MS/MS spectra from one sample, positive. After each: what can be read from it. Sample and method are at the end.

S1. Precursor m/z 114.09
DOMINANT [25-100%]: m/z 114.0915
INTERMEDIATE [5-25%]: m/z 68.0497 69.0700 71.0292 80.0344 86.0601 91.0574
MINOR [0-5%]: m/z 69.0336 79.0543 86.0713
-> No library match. No formula scored well. Small ions: 86.0713 C3H8N3+, 86.0601 C4H8NO+, 69.0700 C5H9+, 69.0336 C4H5O+, 68.0497 C4H6N+. Observed at 16.7 min.

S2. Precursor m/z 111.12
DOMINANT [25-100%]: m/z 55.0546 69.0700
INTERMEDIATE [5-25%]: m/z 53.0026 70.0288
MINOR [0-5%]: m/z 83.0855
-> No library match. No formula scored well. Observed at 16.7 min.

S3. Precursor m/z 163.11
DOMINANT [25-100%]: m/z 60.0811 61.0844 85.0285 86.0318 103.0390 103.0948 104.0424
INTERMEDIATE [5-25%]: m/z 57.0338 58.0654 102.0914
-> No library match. No formula scored well. Small ions: 60.0811 C3H10N+, 58.0654 C3H8N+, 57.0338 C3H5O+. Observed at 16.7 min.

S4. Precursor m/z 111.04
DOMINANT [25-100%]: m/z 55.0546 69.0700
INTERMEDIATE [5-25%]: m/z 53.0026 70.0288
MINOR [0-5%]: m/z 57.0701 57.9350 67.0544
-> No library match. No formula scored well. Small ions: 55.0546 C4H7+. Observed at 16.8 min.

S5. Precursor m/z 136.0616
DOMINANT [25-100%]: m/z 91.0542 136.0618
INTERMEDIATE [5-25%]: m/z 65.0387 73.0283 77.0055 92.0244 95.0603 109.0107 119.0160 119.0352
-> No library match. No formula scored well. Small ions: 119.0352 C5H3N4+, 95.0603 C5H7N2+, 92.0244 C4H2N3+, 91.0542 C7H7+, 73.0283 C3H5O2+, 65.0387 C5H5+. Often a marker: 91.0542 (benzyl or tropylium); isomers are possible. Observed at 16.8 min.

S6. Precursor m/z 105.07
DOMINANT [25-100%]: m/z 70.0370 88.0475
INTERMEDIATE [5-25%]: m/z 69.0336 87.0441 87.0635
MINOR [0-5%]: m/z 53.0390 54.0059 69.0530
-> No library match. No formula scored well. Observed at 16.8 min.

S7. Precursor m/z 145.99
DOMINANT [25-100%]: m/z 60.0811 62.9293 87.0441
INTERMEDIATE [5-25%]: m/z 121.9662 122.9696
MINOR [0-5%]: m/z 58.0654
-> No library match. No formula scored well. Observed at 16.8 min.

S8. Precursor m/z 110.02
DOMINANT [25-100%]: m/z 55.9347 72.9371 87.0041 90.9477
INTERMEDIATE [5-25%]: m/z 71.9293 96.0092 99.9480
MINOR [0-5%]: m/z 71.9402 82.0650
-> Reads as inorganic or metal-containing ion. (p = 0.80). Observed at 16.8 min.

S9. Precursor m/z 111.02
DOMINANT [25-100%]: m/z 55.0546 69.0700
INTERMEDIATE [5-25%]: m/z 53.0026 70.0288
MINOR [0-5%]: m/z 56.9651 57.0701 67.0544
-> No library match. No formula scored well. Observed at 16.8 min.

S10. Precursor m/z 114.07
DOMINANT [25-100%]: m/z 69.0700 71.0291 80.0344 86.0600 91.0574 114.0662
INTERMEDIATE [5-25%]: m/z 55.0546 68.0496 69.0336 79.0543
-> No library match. No formula scored well. Observed at 16.9 min.

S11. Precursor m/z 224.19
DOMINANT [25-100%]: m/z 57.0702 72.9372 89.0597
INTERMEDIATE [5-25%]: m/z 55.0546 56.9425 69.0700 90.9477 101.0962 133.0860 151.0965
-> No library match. No formula scored well. Observed at 16.9 min.

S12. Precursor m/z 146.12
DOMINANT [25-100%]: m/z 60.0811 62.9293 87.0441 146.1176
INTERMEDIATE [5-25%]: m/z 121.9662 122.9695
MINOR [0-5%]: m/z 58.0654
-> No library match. No formula scored well. Observed at 16.9 min.

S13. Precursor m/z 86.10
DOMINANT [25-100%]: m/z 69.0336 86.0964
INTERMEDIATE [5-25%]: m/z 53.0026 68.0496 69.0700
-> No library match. No formula scored well. Observed at 16.9 min.

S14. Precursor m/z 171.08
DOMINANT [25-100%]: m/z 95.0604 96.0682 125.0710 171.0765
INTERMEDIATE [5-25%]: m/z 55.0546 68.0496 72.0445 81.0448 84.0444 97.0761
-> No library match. No formula scored well. Small ions: 55.0546 C4H7+. Observed at 16.9 min.

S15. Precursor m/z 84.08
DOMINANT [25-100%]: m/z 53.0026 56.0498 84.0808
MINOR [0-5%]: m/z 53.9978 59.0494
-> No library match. No formula scored well. Small ions: 56.0498 C3H6N+. Observed at 16.9 min.

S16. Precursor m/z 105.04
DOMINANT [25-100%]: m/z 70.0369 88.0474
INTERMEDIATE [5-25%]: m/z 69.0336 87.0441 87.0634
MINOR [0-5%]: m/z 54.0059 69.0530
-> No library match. No formula scored well. Observed at 16.9 min.

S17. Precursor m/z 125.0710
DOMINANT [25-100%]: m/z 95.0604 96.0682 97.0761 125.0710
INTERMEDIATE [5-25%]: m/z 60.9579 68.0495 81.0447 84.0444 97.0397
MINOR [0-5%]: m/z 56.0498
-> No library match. No formula scored well. Small ions: 97.0761 C5H9N2+, 97.0397 C4H5N2O+, 95.0604 C5H7N2+, 84.0444 C4H6NO+, 81.0447 C4H5N2+, 68.0495 C4H6N+. Observed at 16.9 min.

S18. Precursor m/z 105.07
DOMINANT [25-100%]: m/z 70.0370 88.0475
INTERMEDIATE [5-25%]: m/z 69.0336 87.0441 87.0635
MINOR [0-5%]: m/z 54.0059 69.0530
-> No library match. No formula scored well. Observed at 17.0 min.

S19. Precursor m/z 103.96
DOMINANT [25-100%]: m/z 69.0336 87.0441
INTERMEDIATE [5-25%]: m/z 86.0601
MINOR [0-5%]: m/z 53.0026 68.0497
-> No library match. No formula scored well. Observed at 17.0 min.

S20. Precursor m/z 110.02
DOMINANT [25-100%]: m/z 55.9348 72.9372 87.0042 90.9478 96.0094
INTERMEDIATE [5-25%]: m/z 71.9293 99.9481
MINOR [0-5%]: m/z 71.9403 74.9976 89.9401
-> Reads as inorganic or metal-containing ion. (p = 0.80). Observed at 17.0 min.

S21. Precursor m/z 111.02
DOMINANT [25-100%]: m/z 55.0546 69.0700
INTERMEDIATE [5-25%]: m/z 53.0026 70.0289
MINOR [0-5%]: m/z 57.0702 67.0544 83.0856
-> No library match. No formula scored well. Observed at 17.0 min.

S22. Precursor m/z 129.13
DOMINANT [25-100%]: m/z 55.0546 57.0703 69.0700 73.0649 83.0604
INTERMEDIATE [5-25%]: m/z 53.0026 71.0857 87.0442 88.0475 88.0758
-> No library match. No formula scored well. Observed at 17.0 min.

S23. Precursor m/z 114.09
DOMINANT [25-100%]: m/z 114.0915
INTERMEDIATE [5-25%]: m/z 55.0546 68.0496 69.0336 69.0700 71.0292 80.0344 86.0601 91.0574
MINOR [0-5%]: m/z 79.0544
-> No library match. No formula scored well. Small ions: 86.0601 C4H8NO+, 69.0700 C5H9+, 69.0336 C4H5O+, 68.0496 C4H6N+, 55.0546 C4H7+. Observed at 17.0 min.

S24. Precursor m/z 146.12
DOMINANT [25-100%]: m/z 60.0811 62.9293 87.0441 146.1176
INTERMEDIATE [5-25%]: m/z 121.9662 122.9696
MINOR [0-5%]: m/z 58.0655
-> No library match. No formula scored well. Observed at 17.1 min.

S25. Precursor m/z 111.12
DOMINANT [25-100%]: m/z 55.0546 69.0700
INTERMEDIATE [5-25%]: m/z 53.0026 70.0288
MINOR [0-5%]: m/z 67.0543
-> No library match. No formula scored well. Observed at 17.1 min.

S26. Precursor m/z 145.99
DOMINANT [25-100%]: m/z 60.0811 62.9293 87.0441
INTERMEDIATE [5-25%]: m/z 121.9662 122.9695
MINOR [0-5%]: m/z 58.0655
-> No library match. No formula scored well. Observed at 17.1 min.

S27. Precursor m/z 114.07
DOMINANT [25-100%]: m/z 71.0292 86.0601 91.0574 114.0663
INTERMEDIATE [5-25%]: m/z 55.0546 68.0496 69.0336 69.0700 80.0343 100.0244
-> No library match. No formula scored well. Observed at 17.1 min.

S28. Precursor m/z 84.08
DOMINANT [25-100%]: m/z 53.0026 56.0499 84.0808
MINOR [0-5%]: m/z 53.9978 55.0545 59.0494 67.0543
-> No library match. No formula scored well. Small ions: 56.0499 C3H6N+. Observed at 17.1 min.

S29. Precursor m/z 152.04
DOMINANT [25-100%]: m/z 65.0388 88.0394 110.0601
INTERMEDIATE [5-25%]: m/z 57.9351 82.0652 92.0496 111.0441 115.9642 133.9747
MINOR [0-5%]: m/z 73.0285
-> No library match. No formula scored well. Small ions: 92.0496 C6H6N+. Observed at 17.1 min.

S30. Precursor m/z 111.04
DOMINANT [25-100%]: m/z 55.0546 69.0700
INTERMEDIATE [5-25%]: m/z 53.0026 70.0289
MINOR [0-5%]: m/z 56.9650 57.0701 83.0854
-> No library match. No formula scored well. Observed at 17.1 min.

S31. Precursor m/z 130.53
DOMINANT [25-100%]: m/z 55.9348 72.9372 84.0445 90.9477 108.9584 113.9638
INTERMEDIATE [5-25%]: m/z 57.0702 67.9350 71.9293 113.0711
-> Reads as inorganic or metal-containing ion. (p = 0.80). Observed at 17.2 min.

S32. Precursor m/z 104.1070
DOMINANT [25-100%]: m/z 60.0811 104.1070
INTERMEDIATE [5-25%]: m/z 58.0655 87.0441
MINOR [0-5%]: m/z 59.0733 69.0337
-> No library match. No formula scored well. Small ions: 60.0811 C3H10N+, 58.0655 C3H8N+. Observed at 17.2 min.

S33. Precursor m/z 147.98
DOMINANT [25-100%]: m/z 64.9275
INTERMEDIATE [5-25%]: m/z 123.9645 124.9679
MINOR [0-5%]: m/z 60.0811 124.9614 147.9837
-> Reads as inorganic or metal-containing ion. (p = 0.80). Observed at 17.2 min.

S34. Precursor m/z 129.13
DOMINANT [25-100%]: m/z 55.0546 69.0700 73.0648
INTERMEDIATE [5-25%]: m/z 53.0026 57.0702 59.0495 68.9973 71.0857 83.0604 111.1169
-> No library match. No formula scored well. Observed at 17.2 min.

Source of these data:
Acquired on: Q Exactive
Study design: Reference metabolite standards were measured by pHILIC and HILIC LC-MS and MS/MS for metabolite identification. Standards were split into three mixtures to limit solubility, co-elution and isomer problems.
Material: metabolite standard mixture 2 (amino acids, organic acids, sugars, lactones, carnitine, choline)
Run type: standard
Method: MS/MS fragmentation, positive mode
Title: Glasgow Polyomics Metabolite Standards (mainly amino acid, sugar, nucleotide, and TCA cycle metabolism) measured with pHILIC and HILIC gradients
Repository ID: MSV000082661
